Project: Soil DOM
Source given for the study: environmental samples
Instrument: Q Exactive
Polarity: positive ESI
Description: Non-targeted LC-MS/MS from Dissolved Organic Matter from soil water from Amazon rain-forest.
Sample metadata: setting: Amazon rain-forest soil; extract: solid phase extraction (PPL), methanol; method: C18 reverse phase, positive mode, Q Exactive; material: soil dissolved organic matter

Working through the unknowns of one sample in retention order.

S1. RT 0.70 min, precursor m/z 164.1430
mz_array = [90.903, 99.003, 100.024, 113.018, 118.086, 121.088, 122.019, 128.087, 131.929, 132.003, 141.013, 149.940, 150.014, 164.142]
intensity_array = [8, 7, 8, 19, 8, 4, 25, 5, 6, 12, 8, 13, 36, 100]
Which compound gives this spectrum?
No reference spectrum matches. No confident formula.

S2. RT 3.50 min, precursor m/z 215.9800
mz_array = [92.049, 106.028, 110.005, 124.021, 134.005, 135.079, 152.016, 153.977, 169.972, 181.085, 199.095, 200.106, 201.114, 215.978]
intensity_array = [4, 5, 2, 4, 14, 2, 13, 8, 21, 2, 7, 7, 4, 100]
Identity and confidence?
[M+H]+ of C7H5NO3S2; a weak lead is 2-Benzothiazolesulfonic acid, O=S(=O)(O)c1nc2ccccc2s1 or something close to it. Class: Benzothiazoles. Confidence 0.54.
Annotated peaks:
  215.978 C7H6NO3S2+ (precursor)
  169.972 C6H4NOS2+ loss of CH2O2
  153.977 C6H4NS2+ loss of CH2O3
  152.016 C7H6NOS+ loss of O2S
  134.005 C7H4NS+ loss of H2O3S
  124.021 C6H6NS+ loss of CO3S
  110.005 C5H4NS+
  106.028 C6H4NO+
  92.049 C6H6N+

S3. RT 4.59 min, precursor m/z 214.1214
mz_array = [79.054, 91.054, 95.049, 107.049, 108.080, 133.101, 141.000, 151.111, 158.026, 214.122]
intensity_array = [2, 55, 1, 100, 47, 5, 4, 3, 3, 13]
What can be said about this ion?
[M+H]+ of C14H15NO; best candidate, uncertain: 2-[(benzylamino)methyl]phenol, Oc1ccccc1CNCc1ccccc1. Confidence 0.50.
Ranked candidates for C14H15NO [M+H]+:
  2-[(benzylamino)methyl]phenol, Oc1ccccc1CNCc1ccccc1 0.50
  none of these 0.50
Annotated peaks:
  214.122 C14H16NO+ (precursor)
  133.101 C10H13+ loss of C4H3NO
  108.080 C7H10N+
  107.049 C7H7O+
  91.054 C7H7+

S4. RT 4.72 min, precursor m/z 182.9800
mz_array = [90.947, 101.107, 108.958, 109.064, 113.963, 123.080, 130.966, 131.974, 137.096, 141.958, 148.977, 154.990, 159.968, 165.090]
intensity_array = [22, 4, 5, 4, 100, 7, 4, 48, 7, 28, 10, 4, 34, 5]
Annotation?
Likely inorganic or metal-containing ion. Confidence 0.80.

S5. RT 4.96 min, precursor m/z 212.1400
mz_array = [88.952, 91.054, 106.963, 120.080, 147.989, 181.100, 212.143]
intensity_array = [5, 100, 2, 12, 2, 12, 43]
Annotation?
Likely formula C15H17N ([M+H]+, ion C15H18N+). Confidence 0.90.
Ranked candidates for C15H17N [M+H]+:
  dibemethine, CN(Cc1ccccc1)Cc1ccccc1 0.16
  benethamine, c1ccc(CCNCc2ccccc2)cc1 0.09
  none of these 0.75
Annotated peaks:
  212.143 C15H18N+ (precursor)
  181.100 C14H13+ loss of CH5N
  120.080 C8H10N+ loss of C7H8
  91.054 C7H7+

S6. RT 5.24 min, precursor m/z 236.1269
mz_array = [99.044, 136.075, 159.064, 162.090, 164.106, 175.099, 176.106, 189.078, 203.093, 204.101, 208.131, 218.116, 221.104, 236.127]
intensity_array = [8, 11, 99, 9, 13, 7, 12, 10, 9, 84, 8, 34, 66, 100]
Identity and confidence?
Likely formula C13H17NO3 ([M+H]+, ion C13H18NO3+). Confidence 0.82.
Annotated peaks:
  236.127 C13H18NO3+ (precursor)
  221.104 C12H15NO3+•
  218.116 C13H16NO2+ loss of H2O
  208.131 C12H18NO2+ loss of CO
  204.101 C12H14NO2+ loss of CH4O
  176.106 C11H14NO+ loss of C2H4O2
  164.106 C10H14NO+ loss of C3H4O2
  162.090 C10H12NO+ loss of C3H6O2
  136.075 C8H10NO+
  99.044 C5H7O2+

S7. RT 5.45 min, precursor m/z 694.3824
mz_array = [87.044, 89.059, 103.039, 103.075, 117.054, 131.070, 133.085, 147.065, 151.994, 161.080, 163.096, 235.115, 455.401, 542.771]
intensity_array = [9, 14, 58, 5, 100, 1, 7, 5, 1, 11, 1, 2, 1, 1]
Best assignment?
[M+NH4]+ of C29H56O17; best candidate, uncertain: COC(=O)COCCOCCOCCOCCOCCOCCOCCOCCOCCOCCOCCOCCOCC(=O)O. Confidence 0.62.
Ranked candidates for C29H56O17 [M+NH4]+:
  COC(=O)COCCOCCOCCOCCOCCOCCOCCOCCOCCOCCOCCOCCOCC(=O)O 0.62
  none of these 0.38
Annotated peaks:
  161.080 C7H13O4+
  147.065 C6H11O4+
  133.085 C6H13O3+
  117.054 C5H9O3+
  103.075 C5H11O2+
  103.039 C4H7O3+
  89.059 C4H9O2+
  87.044 C4H7O2+

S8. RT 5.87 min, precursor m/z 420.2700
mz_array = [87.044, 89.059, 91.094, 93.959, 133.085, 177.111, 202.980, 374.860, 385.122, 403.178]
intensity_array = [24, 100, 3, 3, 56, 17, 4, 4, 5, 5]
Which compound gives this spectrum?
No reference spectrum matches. No confident formula. By mass alone: 133.085 C6H13O3+, 89.059 C4H9O2+, 87.044 C4H7O2+. Often a marker: 133.085 (polyethylene glycol unit), 89.059 (polyethylene glycol unit); isomers are possible.

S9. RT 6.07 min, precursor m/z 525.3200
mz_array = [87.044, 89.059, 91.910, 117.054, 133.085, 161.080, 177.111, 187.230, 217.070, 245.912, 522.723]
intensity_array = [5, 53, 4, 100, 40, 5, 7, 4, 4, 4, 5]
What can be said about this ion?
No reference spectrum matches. No confident formula. By mass alone: 133.085 C6H13O3+, 117.054 C5H9O3+, 89.059 C4H9O2+. Often a marker: 133.085 (polyethylene glycol unit), 89.059 (polyethylene glycol unit); isomers are possible.

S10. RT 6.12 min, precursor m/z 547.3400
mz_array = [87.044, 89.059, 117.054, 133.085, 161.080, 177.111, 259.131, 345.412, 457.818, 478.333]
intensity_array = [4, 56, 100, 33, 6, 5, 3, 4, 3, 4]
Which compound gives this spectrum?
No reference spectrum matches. No confident formula. By mass alone: 133.085 C6H13O3+, 117.054 C5H9O3+, 89.059 C4H9O2+. Often a marker: 133.085 (polyethylene glycol unit), 89.059 (polyethylene glycol unit); isomers are possible.

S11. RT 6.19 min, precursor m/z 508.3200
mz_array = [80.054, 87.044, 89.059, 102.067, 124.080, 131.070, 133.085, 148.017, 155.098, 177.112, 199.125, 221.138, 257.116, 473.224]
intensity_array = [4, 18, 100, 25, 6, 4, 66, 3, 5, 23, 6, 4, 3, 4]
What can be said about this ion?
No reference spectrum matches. No confident formula. By mass alone: 133.085 C6H13O3+, 89.059 C4H9O2+, 87.044 C4H7O2+. Often a marker: 133.085 (polyethylene glycol unit), 89.059 (polyethylene glycol unit); isomers are possible.

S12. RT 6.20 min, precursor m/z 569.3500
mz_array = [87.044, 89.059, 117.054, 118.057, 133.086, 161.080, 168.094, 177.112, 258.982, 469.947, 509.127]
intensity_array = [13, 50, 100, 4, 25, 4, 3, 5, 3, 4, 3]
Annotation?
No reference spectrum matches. No confident formula. By mass alone: 133.086 C6H13O3+, 117.054 C5H9O3+, 89.059 C4H9O2+, 87.044 C4H7O2+. Often a marker: 133.086 (polyethylene glycol unit), 89.059 (polyethylene glycol unit); isomers are possible.

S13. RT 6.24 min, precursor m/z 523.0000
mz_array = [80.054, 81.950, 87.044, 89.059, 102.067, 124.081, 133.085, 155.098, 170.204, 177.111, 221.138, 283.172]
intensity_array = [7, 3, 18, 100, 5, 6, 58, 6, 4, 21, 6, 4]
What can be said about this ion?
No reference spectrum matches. No confident formula. By mass alone: 133.085 C6H13O3+, 89.059 C4H9O2+, 87.044 C4H7O2+. Often a marker: 133.085 (polyethylene glycol unit), 89.059 (polyethylene glycol unit); isomers are possible.

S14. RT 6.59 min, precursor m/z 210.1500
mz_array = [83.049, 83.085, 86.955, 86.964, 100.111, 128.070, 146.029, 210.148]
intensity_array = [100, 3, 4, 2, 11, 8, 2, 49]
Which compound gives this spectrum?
Likely formula C12H19NO2 ([M+H]+, ion C12H20NO2+). Confidence 0.84.
Annotated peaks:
  210.148 C12H20NO2+ (precursor)
  128.070 C6H10NO2+ loss of C6H10
  100.111 C6H14N+
  83.049 C5H7O+

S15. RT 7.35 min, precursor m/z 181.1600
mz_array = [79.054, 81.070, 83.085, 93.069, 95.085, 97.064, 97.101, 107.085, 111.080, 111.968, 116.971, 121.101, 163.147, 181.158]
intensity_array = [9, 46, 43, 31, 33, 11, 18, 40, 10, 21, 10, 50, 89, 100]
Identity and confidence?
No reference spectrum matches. No confident formula. By mass alone: 121.101 C9H13+, 111.080 C7H11O+, 107.085 C8H11+, 97.101 C7H13+, 97.064 C6H9O+, 95.085 C7H11+, 93.069 C7H9+, 83.085 C6H11+, 81.070 C6H9+, 79.054 C6H7+.

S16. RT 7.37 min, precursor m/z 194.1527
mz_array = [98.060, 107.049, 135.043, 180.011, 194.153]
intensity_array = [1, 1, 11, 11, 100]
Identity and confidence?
Tentative composition C12H20NO+.

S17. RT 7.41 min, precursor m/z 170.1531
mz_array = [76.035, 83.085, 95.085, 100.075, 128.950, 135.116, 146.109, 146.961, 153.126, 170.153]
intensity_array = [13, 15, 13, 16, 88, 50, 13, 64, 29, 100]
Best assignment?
Tentative composition C10H20NO+.

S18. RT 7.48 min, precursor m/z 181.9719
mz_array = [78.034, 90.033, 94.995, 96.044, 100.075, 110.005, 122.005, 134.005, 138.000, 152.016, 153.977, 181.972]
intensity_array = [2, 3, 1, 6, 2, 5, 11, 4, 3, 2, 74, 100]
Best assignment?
Likely formula C7H3NOS2 ([M+H]+, ion C7H4NOS2+). Confidence 0.78.
Annotated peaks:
  181.972 C7H4NOS2+ (precursor)
  153.977 C6H4NS2+ loss of CO
  134.005 C7H4NS+ loss of OS
  122.005 C6H4NS+ loss of COS
  110.005 C5H4NS+ loss of C2OS

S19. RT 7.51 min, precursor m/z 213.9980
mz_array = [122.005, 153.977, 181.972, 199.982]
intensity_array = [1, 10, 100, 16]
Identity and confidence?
Likely formula C8H7NO2S2 ([M+H]+, ion C8H8NO2S2+). Confidence 0.81.
Annotated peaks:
  199.982 C7H6NO2S2+ loss of CH2
  181.972 C7H4NOS2+ loss of CH4O
  153.977 C6H4NS2+ loss of C2H4O2

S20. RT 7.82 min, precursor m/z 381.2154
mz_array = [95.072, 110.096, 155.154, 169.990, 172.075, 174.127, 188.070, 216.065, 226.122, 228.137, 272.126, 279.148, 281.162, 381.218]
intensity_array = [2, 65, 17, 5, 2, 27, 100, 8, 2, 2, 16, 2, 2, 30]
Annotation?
Tentative composition C23H29N2O3+. Confidence 0.75.
Annotated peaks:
  381.218 C23H29N2O3+ (precursor)
  272.126 C16H18NO3+
  216.065 C12H10NO3+
  188.070 C11H10NO2+
  174.127 C12H16N+
  155.154 C9H19N2+
  110.096 C7H12N+

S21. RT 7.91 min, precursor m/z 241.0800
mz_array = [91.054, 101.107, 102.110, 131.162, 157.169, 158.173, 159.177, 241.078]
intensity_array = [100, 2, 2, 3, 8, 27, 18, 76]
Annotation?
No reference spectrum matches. Ranked ion formulas (unconfirmed): C10H13N2O5+ (43% of fragment height).

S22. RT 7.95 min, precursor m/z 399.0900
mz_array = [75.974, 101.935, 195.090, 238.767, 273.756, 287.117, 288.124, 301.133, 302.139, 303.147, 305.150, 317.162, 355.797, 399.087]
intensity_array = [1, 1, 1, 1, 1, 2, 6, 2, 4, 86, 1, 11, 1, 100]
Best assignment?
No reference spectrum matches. Ranked ion formulas (unconfirmed): C21H20ClN2O2S+ (62% of fragment height).

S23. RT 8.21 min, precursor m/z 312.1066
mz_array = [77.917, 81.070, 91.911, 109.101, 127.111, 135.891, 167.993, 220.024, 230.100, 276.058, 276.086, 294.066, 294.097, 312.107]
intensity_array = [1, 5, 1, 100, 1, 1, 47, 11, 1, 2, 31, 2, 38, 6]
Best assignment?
Likely formula C15H21NO2S2 ([M+H]+, ion C15H22NO2S2+). Confidence 0.73.
Ranked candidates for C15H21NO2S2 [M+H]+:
  CC(C)(O)CCC(C)(O)CSc1nc2ccccc2s1 (in silico) 0.12
  none of these 0.88
Annotated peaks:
  312.107 C15H22NO2S2+ (precursor)
  294.097 C15H20NOS2+ loss of H2O
  276.086 C15H18NS2+ loss of 2 H2O
  167.993 C7H6NS2+
  109.101 C8H13+
  81.070 C6H9+

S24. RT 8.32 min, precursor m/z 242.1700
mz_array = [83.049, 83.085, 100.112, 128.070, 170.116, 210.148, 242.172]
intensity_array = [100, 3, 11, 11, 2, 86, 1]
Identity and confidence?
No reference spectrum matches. No confident formula. By mass alone: 100.112 C6H14N+.

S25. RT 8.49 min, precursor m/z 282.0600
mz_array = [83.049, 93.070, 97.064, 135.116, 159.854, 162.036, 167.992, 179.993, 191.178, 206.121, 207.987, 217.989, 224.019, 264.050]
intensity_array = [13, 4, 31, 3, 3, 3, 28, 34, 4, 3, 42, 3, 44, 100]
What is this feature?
Likely formula C13H15NO2S2 ([M+H]+, ion C13H16NO2S2+). Confidence 0.76.
Ranked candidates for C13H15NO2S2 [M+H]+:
  CC(C)(O)CC(=O)CSc1nc2ccccc2s1 (in silico) 0.11
  none of these 0.89
Annotated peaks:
  264.050 C13H14NOS2+ loss of H2O
  224.019 C10H10NOS2+ loss of C3H6O
  207.987 C9H6NOS2+ loss of C4H10O
  179.993 C8H6NS2+
  167.992 C7H6NS2+
  97.064 C6H9O+
  83.049 C5H7O+

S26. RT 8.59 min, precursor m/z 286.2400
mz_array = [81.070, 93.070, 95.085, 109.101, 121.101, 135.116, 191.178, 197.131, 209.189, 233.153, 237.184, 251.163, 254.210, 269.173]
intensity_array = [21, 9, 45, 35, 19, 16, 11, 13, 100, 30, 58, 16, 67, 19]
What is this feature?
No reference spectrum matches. No confident formula. By mass alone: 81.070 C6H9+.

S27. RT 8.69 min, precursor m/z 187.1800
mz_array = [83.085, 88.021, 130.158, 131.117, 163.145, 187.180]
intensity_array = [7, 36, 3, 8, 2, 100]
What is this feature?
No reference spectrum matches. No confident formula. Losses from the precursor: C4H8 to 131.117. By mass alone: 131.117 C6H15N2O+, 130.158 C8H20N+, 83.085 C6H11+.

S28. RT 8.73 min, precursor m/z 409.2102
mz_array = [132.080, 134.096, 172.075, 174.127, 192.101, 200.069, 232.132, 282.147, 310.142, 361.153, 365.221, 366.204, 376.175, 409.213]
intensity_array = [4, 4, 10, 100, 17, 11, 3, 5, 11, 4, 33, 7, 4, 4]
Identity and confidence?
Likely formula C24H28N2O4 ([M+H]+, ion C24H29N2O4+). Confidence 0.88.
Annotated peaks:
  409.213 C24H29N2O4+ (precursor)
  366.204 C23H28NO3+ loss of HNCO
  365.221 C23H29N2O2+ loss of CO2
  361.153 C22H21N2O3+ loss of C2H8O
  310.142 C19H20NO3+ loss of C5H9NO
  282.147 C18H20NO2+
  200.069 C12H10NO2+
  192.101 C11H14NO2+
  174.127 C12H16N+
  172.075 C11H10NO+
  134.096 C9H12N+

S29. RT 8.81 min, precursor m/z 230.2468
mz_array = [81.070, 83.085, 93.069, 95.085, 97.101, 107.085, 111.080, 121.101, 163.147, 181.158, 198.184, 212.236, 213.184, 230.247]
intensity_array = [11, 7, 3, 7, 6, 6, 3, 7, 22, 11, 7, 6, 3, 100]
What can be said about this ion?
Tentative composition C14H32NO+. This spectrum alone may not be enough to confirm it.
